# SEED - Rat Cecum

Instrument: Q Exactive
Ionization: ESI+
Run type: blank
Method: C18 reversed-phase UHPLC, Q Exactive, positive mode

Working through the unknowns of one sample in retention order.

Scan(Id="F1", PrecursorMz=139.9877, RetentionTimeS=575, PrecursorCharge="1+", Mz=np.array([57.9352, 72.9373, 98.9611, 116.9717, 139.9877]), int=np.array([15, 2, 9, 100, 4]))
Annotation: Likely inorganic or metal-containing ion.

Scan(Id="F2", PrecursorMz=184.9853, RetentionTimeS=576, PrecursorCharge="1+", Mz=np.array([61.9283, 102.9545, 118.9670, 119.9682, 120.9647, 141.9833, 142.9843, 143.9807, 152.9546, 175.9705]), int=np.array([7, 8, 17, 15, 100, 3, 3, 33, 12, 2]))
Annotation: Likely inorganic or metal-containing ion.

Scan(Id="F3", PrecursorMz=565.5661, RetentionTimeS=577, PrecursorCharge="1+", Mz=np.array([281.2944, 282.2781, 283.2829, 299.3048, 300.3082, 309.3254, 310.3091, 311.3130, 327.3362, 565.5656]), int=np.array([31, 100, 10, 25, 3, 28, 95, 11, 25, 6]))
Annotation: Likely N-[2-(hexadecanoylamino)ethyl]octadecanamide, CCCCCCCCCCCCCCCCCC(=O)NCCNC(=O)CCCCCCCCCCCCCCC or a close isomer (C36H72N2O2, [M+H]+). Class: Fatty Acyls.
Peaks:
- 565.5656: C36H73N2O2+ precursor
- 327.3362: C20H43N2O+
- 310.3091: C20H40NO+
- 309.3254: C20H41N2+
- 299.3048: C18H39N2O+
- 282.2781: C18H36NO+
- 281.2944: C18H37N2+
Structure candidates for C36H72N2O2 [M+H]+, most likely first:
- 0.73 N-[2-(hexadecanoylamino)ethyl]octadecanamide, CCCCCCCCCCCCCCCCCC(=O)NCCNC(=O)CCCCCCCCCCCCCCC
- 0.27 something else

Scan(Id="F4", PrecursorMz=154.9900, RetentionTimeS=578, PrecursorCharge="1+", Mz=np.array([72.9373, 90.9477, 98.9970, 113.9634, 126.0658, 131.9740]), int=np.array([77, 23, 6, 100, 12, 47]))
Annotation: Likely inorganic or metal-containing ion.

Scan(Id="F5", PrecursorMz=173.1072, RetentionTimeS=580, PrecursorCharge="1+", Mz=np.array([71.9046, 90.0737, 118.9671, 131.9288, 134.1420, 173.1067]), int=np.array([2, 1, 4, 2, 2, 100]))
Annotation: Composition C11H13N2+; not identified further. This scan alone may not settle the call.

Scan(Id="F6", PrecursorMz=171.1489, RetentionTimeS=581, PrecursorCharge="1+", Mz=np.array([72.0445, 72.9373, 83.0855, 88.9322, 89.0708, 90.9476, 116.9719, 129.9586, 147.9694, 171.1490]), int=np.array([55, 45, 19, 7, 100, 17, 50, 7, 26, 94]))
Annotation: C9H19N2O+; most likely C9H18N2O as [M+H]+. No structure assigned. This scan alone may not settle the call.
Peaks:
- 171.1490: C9H19N2O+ precursor
- 89.0708: C3H9N2O+
- 83.0855: C6H11+
- 72.0445: C3H6NO+
Structure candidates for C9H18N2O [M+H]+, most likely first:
- 0.27 3-Cyclohexyl-1,1-dimethylurea, CN(C)C(=O)NC1CCCCC1
- 0.73 something else

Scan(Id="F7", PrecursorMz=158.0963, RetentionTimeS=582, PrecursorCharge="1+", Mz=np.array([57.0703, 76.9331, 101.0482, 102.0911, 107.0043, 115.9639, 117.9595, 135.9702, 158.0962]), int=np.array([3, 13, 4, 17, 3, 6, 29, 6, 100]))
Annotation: Likely inorganic or metal-containing ion.

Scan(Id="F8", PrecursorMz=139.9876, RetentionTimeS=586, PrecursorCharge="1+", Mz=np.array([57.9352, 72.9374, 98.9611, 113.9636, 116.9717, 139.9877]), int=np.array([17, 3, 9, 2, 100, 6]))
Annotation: Likely inorganic or metal-containing ion.

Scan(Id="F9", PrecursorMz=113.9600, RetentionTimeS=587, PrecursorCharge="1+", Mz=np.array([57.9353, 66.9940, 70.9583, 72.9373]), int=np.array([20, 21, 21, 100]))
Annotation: Likely inorganic or metal-containing ion.

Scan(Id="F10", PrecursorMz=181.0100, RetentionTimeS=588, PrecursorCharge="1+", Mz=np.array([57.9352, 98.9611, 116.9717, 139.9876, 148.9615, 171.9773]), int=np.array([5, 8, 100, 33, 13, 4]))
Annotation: Likely inorganic or metal-containing ion.

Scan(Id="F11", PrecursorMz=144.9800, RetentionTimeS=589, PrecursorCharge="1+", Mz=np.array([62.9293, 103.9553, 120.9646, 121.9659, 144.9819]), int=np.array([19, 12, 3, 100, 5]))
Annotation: Likely inorganic or metal-containing ion. This scan alone may not settle the call.

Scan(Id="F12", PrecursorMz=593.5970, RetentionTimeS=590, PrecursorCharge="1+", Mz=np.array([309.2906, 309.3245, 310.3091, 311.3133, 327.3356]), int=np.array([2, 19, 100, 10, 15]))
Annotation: Likely CCCCCCCCCCCCCCCCCC(=O)NCCNC(=O)CCCCCCCCCCCCCCCCC or a close isomer (C38H76N2O2, [M+H]+). Class: Fatty Acyls.
Peaks:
- 327.3356: C20H43N2O+
- 310.3091: C20H40NO+
Structure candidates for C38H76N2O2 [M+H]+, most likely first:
- 0.75 CCCCCCCCCCCCCCCCCC(=O)NCCNC(=O)CCCCCCCCCCCCCCCCC
- 0.25 something else

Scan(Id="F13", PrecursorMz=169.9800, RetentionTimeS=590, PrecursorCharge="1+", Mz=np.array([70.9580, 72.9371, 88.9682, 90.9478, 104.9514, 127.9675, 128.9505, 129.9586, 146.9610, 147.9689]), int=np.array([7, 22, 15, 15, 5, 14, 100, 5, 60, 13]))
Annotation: Likely inorganic or metal-containing ion.

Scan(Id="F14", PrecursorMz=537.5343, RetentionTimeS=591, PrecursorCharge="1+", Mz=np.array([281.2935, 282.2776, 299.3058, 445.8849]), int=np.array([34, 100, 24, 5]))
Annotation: Composition C34H69N2O2+; not identified further. This scan alone may not settle the call.

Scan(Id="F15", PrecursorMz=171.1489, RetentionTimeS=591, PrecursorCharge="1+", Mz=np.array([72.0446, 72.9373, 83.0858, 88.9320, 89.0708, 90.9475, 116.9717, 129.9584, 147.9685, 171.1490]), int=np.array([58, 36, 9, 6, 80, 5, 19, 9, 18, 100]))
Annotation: Tentatively 3-Cyclohexyl-1,1-dimethylurea, CN(C)C(=O)NC1CCCCC1 (C9H18N2O, [M+H]+).
Peaks:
- 171.1490: C9H19N2O+ precursor
- 89.0708: C3H9N2O+
- 83.0858: C6H11+
- 72.0446: C3H6NO+
Structure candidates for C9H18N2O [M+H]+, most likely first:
- 0.58 3-Cyclohexyl-1,1-dimethylurea, CN(C)C(=O)NC1CCCCC1
- 0.42 something else
